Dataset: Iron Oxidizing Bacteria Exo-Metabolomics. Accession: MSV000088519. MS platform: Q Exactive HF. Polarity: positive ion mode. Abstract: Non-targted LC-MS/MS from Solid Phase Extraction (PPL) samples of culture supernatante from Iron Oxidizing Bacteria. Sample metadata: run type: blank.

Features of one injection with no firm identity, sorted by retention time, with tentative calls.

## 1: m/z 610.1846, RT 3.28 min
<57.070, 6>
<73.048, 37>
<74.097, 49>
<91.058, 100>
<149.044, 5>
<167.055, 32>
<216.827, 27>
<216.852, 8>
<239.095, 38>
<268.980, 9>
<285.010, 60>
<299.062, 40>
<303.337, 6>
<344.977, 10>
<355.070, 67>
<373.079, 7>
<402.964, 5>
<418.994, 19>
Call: Reads as siloxane background ion. (p = 0.95)

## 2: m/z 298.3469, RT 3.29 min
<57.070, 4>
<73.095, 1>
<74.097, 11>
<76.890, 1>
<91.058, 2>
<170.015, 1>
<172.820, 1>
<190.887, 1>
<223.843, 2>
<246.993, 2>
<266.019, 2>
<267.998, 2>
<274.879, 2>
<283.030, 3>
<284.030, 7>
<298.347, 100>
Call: Composition C20H44N+; not identified further.

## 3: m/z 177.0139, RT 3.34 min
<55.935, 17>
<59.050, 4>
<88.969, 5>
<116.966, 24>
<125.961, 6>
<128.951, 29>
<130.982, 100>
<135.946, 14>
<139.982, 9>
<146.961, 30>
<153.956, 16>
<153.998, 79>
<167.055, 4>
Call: Reads as inorganic or metal-containing ion. (p = 0.80)
